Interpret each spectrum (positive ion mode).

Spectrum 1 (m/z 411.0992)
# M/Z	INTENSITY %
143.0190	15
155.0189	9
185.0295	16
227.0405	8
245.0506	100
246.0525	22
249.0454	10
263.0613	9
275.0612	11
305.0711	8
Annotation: Tentative formulas, best first: C15H24ClN2O7S+ (score 0.13, explains 100%). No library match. Eluted at 16 s.

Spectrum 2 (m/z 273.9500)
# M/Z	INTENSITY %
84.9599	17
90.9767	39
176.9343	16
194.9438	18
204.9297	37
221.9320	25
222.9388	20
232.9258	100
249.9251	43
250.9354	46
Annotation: Reads as inorganic or metal-containing ion. Confidence 0.80. Eluted at 14 s.

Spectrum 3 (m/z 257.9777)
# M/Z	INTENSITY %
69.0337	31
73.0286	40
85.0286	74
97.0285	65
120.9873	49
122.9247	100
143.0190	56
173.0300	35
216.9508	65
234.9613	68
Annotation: Reads as inorganic or metal-containing ion. This scan alone may not settle the call. Confidence 0.74. Eluted at 15 s.

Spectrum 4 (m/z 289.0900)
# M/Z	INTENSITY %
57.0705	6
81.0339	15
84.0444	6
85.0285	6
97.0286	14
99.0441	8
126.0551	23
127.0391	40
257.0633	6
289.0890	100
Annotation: Ion formula probably C10H18NaO8+. This ion alone may not settle the call. Confidence 0.78. Eluted at 21 s.
Annotated peaks: 57.0705: C4H9+; 81.0339: C5H5O+; 85.0285: C4H5O2+; 97.0286: C5H5O2+; 99.0441: C5H7O2+; 127.0391: C6H7O3+; 257.0633: C9H14NaO7+ (CH4O lost); 289.0890: C10H18NaO8+ precursor

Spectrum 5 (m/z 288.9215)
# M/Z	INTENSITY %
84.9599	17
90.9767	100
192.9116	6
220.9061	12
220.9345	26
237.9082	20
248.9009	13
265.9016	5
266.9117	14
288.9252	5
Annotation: Reads as inorganic or metal-containing ion. Confidence 0.80. Eluted at 6 s.

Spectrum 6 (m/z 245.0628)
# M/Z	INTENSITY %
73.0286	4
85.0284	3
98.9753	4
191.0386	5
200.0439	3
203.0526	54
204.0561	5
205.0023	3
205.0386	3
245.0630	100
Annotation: Ion C8H14NaO7+, likely [M+Na]+ of C8H14O7; structure open. This scan alone may not settle the call. Confidence 0.80. Eluted at 20 s.
Annotated peaks: 73.0286: C3H5O2+; 85.0284: C4H5O2+; 203.0526: C6H12NaO6+ (C2H2O lost); 245.0630: C8H14NaO7+ precursor

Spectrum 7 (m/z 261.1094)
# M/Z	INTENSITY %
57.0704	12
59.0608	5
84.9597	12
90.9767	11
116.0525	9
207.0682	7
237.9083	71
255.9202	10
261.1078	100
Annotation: Fragments with one fitting formula: 59.0608 C2H7N2+, 57.0704 C4H9+. No confident formula. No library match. Eluted at 8 s.

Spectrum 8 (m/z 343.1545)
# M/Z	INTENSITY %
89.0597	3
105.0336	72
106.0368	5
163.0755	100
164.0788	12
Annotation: [M+H]+ of C20H22O5; best candidate, uncertain: Di(propylene glycol) dibenzoate, CC(COCC(C)OC(=O)c1ccccc1)OC(=O)c1ccccc1. Class: Benzene and substituted derivatives. Confidence 0.61. Eluted at 6 s.
Possible structures for C20H22O5 [M+H]+ (probability): Di(propylene glycol) dibenzoate, CC(COCC(C)OC(=O)c1ccccc1)OC(=O)c1ccccc1 (61%); 2-(2-benzoyloxypropoxy)propyl benzoate, CC(COC(=O)c1ccccc1)OCC(C)OC(=O)c1ccccc1 (11%); 3-(3-benzoyloxypropoxy)propyl benzoate, O=C(OCCCOCCCOC(=O)c1ccccc1)c1ccccc1 (10%); 2-(1-benzoyloxypropan-2-yloxy)propyl benzoate, CC(COC(=O)c1ccccc1)OC(C)COC(=O)c1ccccc1 (9%); none of these (9%)
Annotated peaks: 105.0336: C7H5O+; 163.0755: C10H11O2+

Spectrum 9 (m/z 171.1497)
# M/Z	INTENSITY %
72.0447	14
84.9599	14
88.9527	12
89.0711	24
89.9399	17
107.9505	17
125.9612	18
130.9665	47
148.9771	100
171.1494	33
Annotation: Ion formula probably C9H19N2O+. Some main peaks are unassigned, so the spectrum may be mixed. Eluted at 7 s.

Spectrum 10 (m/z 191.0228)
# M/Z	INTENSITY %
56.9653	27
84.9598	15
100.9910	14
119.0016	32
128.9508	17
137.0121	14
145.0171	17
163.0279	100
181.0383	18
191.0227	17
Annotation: Probably not a sample metabolite as such: calcium adduct ion, CaC5H11O5+. Confidence 0.58. Eluted at 22 s.

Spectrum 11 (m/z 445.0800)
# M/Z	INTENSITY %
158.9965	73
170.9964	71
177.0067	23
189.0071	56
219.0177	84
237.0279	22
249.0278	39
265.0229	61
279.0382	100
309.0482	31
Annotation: Tentative formulas, best first: C12H22N4O10PS+ (score 0.09, explains 100%). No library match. Eluted at 19 s.

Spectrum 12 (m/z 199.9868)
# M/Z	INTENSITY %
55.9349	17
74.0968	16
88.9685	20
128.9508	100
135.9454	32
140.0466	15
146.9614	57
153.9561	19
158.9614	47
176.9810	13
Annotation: Reads as inorganic or metal-containing ion. Confidence 0.80. Eluted at 5 s.

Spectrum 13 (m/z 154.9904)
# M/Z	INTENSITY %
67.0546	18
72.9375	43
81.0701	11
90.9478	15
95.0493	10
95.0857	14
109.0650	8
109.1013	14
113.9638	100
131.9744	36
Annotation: Probably not a sample metabolite as such: iron adduct ion, FeC4H7N2O+. Confidence 0.95. Eluted at 8 s.

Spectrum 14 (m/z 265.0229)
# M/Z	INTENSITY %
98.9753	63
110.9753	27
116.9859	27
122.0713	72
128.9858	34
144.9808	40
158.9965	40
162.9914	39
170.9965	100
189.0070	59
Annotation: Probably not a sample metabolite as such: calcium adduct ion, CaC7H13O8+. This scan alone may not settle the call. Confidence 0.95. Eluted at 19 s.

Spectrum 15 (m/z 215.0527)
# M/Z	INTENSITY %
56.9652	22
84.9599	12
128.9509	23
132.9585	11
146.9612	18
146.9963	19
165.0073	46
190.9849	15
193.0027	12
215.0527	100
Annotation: Ion formula probably C7H12NaO6+. This ion alone may not settle the call. Some main peaks are unassigned, so the spectrum may be mixed. Eluted at 20 s.

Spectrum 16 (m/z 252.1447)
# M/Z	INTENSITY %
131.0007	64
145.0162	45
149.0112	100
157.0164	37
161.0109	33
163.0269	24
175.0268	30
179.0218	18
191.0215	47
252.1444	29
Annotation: Ion formula probably C10H22NO6+. This scan alone may not settle the call. Some main peaks are unassigned, so the spectrum may be mixed. Eluted at 15 s.

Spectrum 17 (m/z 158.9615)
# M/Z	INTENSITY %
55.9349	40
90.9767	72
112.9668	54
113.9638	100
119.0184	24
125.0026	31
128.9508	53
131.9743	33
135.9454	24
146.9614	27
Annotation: Reads as inorganic or metal-containing ion. Confidence 0.80. Eluted at 15 s.

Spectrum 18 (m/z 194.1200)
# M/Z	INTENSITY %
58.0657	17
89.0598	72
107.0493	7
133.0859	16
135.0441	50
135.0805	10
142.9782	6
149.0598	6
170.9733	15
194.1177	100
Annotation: Ion C11H16NO2+, likely [M+H]+ of C11H15NO2; structure open. Confidence 0.86. Eluted at 13 s.
Annotated peaks: 58.0657: C3H8N+; 107.0493: C7H7O+ (C4H9NO lost); 135.0441: C8H7O2+ (C3H9N lost); 135.0805: C9H11O+ (C2H5NO lost); 149.0598: C9H9O2+ (C2H7N lost); 194.1177: C11H16NO2+ precursor

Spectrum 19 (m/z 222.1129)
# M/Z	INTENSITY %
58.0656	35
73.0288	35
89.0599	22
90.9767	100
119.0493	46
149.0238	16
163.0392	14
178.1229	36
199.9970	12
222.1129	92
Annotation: Ion formula probably C12H16NO3+. Confidence 0.61. Eluted at 6 s.
Annotated peaks: 58.0656: C3H8N+; 73.0288: C3H5O2+; 119.0493: C8H7O+; 149.0238: C8H5O3+ (C4H11N lost); 163.0392: C9H7O3+ (C3H9N lost); 178.1229: C11H16NO+ (CO2 lost); 222.1129: C12H16NO3+ precursor

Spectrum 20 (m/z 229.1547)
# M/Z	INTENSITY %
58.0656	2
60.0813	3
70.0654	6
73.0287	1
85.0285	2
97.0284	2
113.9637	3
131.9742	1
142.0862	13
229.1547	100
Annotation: Ion C11H21N2O3+, likely [M+H]+ of C11H20N2O3; structure open. Confidence 0.70. Eluted at 19 s.
Annotated peaks: 58.0656: C3H8N+; 60.0813: C3H10N+; 70.0654: C4H8N+; 73.0287: C3H5O2+; 85.0285: C4H5O2+; 97.0284: C5H5O2+; 142.0862: C7H12NO2+ (C4H9NO lost); 229.1547: C11H21N2O3+ precursor

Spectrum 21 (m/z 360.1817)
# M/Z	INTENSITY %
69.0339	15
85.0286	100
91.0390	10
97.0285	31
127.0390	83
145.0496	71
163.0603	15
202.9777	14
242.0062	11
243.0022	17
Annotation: Tentatively Di(propylene glycol) dibenzoate, CC(COCC(C)OC(=O)c1ccccc1)OC(=O)c1ccccc1 or a related isomer (C20H22O5, [M+NH4]+). Class: Benzene and substituted derivatives. This scan alone may not settle the call. Confidence 0.61. Eluted at 15 s.
Possible structures for C20H22O5 [M+NH4]+ (probability): Di(propylene glycol) dibenzoate, CC(COCC(C)OC(=O)c1ccccc1)OC(=O)c1ccccc1 (29%); 2-(2-benzoyloxypropoxy)propyl benzoate, CC(COC(=O)c1ccccc1)OCC(C)OC(=O)c1ccccc1 (15%); 2-(1-benzoyloxypropan-2-yloxy)propyl benzoate, CC(COC(=O)c1ccccc1)OC(C)COC(=O)c1ccccc1 (8%); 3-(3-benzoyloxypropoxy)propyl benzoate, O=C(OCCCOCCCOC(=O)c1ccccc1)c1ccccc1 (4%); none of these (44%)
Annotated peaks: 69.0339: C4H5O+; 85.0286: C4H5O2+; 91.0390: C3H7O3+; 97.0285: C5H5O2+; 127.0390: C6H7O3+; 145.0496: C6H9O4+; 163.0603: C6H11O5+

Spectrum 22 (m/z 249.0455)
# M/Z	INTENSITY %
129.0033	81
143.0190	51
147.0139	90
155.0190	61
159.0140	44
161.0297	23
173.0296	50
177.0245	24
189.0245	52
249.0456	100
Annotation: Losses from the precursor: C2H4O2 to 189.0245. No confident formula. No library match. Eluted at 16 s.

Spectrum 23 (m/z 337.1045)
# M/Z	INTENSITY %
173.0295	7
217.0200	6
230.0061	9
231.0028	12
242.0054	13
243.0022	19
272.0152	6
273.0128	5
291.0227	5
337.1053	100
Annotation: Ion formula probably C18H18NaO5+. This scan alone may not settle the call. Eluted at 15 s.

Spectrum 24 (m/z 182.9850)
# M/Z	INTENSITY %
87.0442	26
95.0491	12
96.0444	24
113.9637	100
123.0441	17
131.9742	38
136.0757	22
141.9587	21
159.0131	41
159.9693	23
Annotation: Probably not a sample metabolite as such: iron adduct ion, FeC5H7N2O2+. Confidence 0.93. Eluted at 21 s.

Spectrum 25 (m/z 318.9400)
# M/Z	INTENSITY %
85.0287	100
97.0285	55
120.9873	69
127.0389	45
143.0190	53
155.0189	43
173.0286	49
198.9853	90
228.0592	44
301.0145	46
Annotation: Reads as inorganic or metal-containing ion. This scan alone may not settle the call. Confidence 0.78. Eluted at 16 s.

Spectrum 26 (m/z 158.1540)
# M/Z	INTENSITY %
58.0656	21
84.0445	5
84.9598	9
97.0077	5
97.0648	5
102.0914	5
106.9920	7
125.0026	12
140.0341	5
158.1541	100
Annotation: Ion C9H20NO+, likely [M+H]+ of C9H19NO; structure open. Eluted at 21 s.

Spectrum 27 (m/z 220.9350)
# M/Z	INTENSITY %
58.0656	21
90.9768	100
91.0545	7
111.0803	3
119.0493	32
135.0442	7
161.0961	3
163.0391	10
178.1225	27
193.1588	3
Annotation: Reads as inorganic or metal-containing ion. This scan alone may not settle the call. Confidence 0.76. Eluted at 9 s.

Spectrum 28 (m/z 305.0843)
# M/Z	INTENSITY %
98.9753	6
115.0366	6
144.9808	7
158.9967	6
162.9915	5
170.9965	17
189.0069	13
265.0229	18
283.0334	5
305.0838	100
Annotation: Reads as metal adduct ion. Confidence 0.60. Eluted at 19 s.

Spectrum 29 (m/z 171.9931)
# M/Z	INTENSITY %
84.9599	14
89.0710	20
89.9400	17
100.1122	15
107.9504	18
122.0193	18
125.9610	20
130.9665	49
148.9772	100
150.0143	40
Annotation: Reads as inorganic or metal-containing ion. Confidence 0.80. Eluted at 7 s.

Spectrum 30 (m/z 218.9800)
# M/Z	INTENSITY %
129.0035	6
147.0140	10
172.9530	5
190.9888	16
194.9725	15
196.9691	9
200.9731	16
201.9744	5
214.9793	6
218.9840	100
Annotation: Reads as inorganic or metal-containing ion. This scan alone may not settle the call. Confidence 0.78. Eluted at 15 s.

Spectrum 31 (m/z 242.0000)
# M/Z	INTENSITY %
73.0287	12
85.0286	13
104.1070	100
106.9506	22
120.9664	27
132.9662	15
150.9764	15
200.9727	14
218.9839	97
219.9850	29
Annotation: Reads as inorganic or metal-containing ion. This scan alone may not settle the call. Confidence 0.78. Eluted at 16 s.

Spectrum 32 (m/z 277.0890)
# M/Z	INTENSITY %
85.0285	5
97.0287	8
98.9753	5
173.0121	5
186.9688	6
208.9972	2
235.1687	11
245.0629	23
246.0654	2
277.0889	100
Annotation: Reads as metal adduct ion. Confidence 0.61. Eluted at 20 s.

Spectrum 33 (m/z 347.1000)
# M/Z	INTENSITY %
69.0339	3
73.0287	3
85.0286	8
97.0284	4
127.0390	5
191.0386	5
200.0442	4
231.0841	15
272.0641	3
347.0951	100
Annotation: Fragments with one fitting formula: 127.0390 C6H7O3+, 97.0284 C5H5O2+, 85.0286 C4H5O2+, 73.0287 C3H5O2+, 69.0339 C4H5O+. No confident formula. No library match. Eluted at 18 s.

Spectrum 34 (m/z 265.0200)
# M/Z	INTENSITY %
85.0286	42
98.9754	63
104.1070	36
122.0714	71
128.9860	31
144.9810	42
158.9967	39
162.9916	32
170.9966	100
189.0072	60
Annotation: Probably not a sample metabolite as such: calcium adduct ion, CaC11H13O3S+. Confidence 0.60. Eluted at 16 s.

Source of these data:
Species: Homo sapiens
MS platform: Q Exactive
Method: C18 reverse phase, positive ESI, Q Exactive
Time: day 4
Extract: ethanol-water (9:1)
Material: arm skin swab
Repository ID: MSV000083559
